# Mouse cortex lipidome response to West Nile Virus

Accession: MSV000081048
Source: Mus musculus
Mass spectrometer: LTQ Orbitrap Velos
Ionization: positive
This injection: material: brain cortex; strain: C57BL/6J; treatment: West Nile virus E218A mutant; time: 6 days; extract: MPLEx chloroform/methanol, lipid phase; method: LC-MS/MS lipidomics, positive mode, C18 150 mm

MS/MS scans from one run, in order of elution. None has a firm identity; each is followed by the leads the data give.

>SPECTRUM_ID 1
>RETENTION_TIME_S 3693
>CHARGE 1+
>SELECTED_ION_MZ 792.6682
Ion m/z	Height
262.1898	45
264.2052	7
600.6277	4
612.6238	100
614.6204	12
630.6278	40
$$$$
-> Ion formula probably C48H90NO7+.

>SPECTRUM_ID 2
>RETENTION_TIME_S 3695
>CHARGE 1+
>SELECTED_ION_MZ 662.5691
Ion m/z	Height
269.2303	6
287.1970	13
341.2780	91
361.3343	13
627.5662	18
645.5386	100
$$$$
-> Composition C41H76NO5+; not identified further. A better scan would help confirm this. Some main peaks are unassigned, so the spectrum may be mixed.

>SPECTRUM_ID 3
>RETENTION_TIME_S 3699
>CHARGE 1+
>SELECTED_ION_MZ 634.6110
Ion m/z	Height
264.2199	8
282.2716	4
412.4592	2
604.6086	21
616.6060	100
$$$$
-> Ion formula probably C41H80NO3+.

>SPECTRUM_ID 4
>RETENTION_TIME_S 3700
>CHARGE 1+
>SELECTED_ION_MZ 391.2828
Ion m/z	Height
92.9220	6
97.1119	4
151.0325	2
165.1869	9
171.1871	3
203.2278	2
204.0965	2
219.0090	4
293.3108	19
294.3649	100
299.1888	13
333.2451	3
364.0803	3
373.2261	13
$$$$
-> Ion formula probably C24H39O4+. A better scan would help confirm this. Some main peaks are unassigned, so the spectrum may be mixed.

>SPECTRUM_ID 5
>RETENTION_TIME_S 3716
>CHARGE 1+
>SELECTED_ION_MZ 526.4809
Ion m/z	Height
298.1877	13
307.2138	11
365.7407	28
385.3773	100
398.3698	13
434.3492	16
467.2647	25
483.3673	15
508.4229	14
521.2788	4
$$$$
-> Ion formula probably C32H64NO4+. A better scan would help confirm this.

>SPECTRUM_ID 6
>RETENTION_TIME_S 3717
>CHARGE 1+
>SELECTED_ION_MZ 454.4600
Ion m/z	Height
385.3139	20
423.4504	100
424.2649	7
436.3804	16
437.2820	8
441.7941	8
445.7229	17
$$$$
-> Ion formula probably C29H60NO2+. Some main peaks are unassigned, so the spectrum may be mixed.

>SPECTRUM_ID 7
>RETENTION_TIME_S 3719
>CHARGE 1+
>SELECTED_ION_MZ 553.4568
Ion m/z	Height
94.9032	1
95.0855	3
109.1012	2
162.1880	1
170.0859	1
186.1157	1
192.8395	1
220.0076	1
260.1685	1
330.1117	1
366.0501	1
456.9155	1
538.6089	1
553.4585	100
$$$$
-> Ion formula probably C35H62NaO3+. This ion alone may not settle the call.

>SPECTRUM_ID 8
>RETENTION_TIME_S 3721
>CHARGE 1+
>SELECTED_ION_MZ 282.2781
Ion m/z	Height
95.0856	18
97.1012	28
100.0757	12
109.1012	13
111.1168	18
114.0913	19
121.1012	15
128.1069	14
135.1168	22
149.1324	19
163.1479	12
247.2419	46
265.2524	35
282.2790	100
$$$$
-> Tentatively the lipid FA 18:1 amide (C18H35NO, [M+H]+). Estimated probability 0.53.
Annotated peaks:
95.0856 C7H11+
97.1012 C7H13+
100.0757 C5H10NO+
109.1012 C8H13+
111.1168 C8H15+
114.0913 C6H12NO+
121.1012 C9H13+
128.1069 C7H14NO+
135.1168 C10H15+
149.1324 C11H17+
247.2419 C18H31+ (loss of H2O + NH3)
265.2524 C18H33O+ (loss of NH3)
282.2790 C18H36NO+ precursor

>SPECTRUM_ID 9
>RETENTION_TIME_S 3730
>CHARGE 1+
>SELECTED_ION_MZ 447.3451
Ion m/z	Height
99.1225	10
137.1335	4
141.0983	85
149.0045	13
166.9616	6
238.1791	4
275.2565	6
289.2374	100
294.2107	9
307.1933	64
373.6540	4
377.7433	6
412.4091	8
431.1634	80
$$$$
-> Composition C28H47O4+; not identified further.

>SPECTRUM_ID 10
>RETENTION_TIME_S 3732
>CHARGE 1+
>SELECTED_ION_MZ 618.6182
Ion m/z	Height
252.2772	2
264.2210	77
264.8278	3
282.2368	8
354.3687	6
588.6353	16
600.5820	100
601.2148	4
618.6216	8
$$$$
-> Tentatively the lipid Cer 41:1;O2 (C41H81NO3, [M+H-H2O]+). A better scan would help confirm this. Estimated probability 0.54.
Annotated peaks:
600.5820 C41H76O2+•
618.6216 C41H80NO2+ precursor

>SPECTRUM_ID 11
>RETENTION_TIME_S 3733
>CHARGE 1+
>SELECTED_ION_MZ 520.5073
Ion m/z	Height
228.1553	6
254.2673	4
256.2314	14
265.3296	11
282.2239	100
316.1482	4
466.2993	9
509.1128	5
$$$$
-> Composition C34H66NO2+; not identified further. A better scan would help confirm this.

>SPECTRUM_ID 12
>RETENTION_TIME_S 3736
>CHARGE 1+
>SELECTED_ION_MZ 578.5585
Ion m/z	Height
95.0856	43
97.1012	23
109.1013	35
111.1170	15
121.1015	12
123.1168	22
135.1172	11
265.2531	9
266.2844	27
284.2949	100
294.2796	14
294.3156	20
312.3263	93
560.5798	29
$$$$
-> By mass alone: 135.1172 C10H15+, 123.1168 C9H15+, 121.1015 C9H13+, 111.1170 C8H15+, 109.1013 C8H13+, 97.1012 C7H13+, 95.0856 C7H11+.

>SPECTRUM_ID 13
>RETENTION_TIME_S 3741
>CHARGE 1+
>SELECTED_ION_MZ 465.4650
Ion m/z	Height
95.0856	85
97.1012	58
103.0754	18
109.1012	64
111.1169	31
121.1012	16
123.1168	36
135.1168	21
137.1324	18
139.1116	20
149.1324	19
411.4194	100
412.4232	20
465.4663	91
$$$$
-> Ion formula probably C31H61O2+. This ion alone may not settle the call. Estimated probability 0.58.
Annotated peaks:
95.0856 C7H11+
97.1012 C7H13+
103.0754 C5H11O2+
109.1012 C8H13+
111.1169 C8H15+
121.1012 C9H13+
123.1168 C9H15+
135.1168 C10H15+
137.1324 C10H17+
139.1116 C9H15O+
149.1324 C11H17+
411.4194 C27H55O2+ (loss of C4H6)
465.4663 C31H61O2+ precursor

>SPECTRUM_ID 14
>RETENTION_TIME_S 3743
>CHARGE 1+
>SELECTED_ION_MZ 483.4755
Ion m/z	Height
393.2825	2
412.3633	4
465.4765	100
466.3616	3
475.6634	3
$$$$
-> Ion formula probably C31H63O3+. A better scan would help confirm this. Some main peaks are unassigned, so the spectrum may be mixed.

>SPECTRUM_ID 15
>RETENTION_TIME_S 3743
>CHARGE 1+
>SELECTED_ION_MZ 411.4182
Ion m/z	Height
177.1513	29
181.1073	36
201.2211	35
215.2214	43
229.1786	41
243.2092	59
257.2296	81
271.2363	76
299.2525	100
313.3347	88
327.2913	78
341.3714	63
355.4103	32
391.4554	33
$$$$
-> Ion formula probably C27H55O2+. A better scan would help confirm this. Some main peaks are unassigned, so the spectrum may be mixed.

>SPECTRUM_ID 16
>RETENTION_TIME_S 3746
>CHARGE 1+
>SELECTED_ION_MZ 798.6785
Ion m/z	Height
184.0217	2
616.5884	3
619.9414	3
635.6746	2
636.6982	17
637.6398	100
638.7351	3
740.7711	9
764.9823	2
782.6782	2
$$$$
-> Composition C47H92NO8+; not identified further. A better scan would help confirm this.

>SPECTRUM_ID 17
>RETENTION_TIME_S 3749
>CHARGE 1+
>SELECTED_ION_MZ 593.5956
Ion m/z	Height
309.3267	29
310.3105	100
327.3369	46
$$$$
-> [M+H]+ of C38H76N2O2; probably CCCCCCCCCCCCCCCCCC(=O)NCCNC(=O)CCCCCCCCCCCCCCCCC or a near isomer. Class: Fatty Acyls. Estimated probability 0.75.
Annotated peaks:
309.3267 C20H41N2+
310.3105 C20H40NO+
327.3369 C20H43N2O+
Candidates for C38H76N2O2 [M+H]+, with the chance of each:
CCCCCCCCCCCCCCCCCC(=O)NCCNC(=O)CCCCCCCCCCCCCCCCC 0.75
other 0.25

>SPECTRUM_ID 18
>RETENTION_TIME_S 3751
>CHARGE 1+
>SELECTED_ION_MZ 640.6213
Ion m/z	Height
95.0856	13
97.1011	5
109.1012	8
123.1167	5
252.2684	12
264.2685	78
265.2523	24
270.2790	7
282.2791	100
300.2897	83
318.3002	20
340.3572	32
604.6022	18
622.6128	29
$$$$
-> Likely the lipid Cer 40:0;O3 (C40H81NO4, [M+H]+). Estimated probability 0.76.
Annotated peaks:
95.0856 C7H11+
97.1011 C7H13+
109.1012 C8H13+
123.1167 C9H15+
252.2684 C17H34N+
264.2685 C18H34N+
265.2523 C18H33O+
270.2790 C17H36NO+
282.2791 C18H36NO+
300.2897 C18H38NO2+
318.3002 C18H40NO3+
340.3572 C22H46NO+
604.6022 C40H78NO2+ (loss of 2 H2O)
622.6128 C40H80NO3+ (loss of H2O)

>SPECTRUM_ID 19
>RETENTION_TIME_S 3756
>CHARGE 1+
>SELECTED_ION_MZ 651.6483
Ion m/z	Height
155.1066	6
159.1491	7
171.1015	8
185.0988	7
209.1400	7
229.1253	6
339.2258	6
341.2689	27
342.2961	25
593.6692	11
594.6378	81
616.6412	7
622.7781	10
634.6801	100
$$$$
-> By mass alone: 171.1015 C9H15O3+, 159.1491 C8H19N2O+, 155.1066 C9H15O2+.

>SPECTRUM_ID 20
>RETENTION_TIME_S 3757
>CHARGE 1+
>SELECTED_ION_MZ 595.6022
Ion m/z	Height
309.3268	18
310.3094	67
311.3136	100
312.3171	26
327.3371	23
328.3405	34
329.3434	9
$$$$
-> Ion formula probably C38H77N2O2+. The selected precursor is its M+2 isotope peak.

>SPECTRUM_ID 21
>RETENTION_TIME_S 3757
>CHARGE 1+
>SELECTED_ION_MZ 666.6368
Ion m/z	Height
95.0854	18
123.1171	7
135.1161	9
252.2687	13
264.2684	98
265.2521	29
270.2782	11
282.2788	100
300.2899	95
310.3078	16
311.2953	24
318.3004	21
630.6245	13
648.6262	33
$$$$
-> Tentatively the lipid Cer 42:1;O3 (C42H83NO4, [M+H]+). Estimated probability 0.56.
Annotated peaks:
95.0854 C7H11+
123.1171 C9H15+
135.1161 C10H15+
252.2687 C17H34N+
264.2684 C18H34N+
265.2521 C18H33O+
270.2782 C17H36NO+
282.2788 C18H36NO+
300.2899 C18H38NO2+
311.2953 C20H39O2+
318.3004 C18H40NO3+
648.6262 C42H82NO3+ (loss of H2O)

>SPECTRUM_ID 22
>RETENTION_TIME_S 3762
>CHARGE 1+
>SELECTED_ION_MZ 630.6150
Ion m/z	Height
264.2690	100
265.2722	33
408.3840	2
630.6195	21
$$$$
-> Ion C42H80NO2+, likely [M+H-H2O]+ of C42H81NO3; structure open. Class: Sphingolipids. Estimated probability 0.84.
Annotated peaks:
264.2690 C18H34N+
630.6195 C42H80NO2+ precursor

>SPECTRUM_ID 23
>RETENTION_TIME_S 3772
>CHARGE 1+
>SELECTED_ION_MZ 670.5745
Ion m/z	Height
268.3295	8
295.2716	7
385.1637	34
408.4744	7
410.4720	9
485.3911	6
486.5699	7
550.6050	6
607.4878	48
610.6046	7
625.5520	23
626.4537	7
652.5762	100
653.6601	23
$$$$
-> Ion formula probably C43H76NO4+.

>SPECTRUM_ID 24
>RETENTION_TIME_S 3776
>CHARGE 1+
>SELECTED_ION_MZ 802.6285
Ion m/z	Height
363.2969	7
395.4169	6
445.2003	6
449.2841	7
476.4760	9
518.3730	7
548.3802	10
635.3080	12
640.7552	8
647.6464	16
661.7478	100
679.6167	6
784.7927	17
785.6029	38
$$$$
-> Composition C45H89NO8P+; not identified further. A better scan would help confirm this.

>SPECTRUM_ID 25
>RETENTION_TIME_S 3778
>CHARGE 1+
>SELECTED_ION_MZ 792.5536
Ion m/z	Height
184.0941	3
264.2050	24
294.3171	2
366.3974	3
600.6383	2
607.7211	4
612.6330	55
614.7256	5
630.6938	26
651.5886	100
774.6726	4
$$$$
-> Composition C45H79NO8P+; not identified further. A better scan would help confirm this.

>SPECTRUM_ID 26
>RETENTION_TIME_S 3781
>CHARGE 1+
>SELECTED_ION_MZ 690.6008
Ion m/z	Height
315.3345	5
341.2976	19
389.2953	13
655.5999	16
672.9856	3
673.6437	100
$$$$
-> Likely inorganic or metal-containing ion. Estimated probability 0.80.

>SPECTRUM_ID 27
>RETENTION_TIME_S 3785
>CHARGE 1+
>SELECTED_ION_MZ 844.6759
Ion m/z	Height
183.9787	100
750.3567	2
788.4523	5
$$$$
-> Ion C48H95NO8P+, likely [M+H]+ of C48H94NO8P; structure open. Estimated probability 0.80.

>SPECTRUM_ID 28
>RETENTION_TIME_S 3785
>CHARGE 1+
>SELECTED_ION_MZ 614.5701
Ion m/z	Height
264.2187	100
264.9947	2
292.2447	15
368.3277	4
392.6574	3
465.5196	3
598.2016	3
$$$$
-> Ion formula probably C37H76NO5+. A better scan would help confirm this.

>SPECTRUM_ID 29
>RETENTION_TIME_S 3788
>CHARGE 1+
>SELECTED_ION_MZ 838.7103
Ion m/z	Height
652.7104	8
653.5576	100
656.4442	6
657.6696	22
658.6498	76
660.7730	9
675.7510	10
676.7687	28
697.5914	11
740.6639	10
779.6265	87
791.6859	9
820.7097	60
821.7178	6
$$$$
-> Ion C50H96NO8+, likely [M+H]+ of C50H95NO8; structure open.
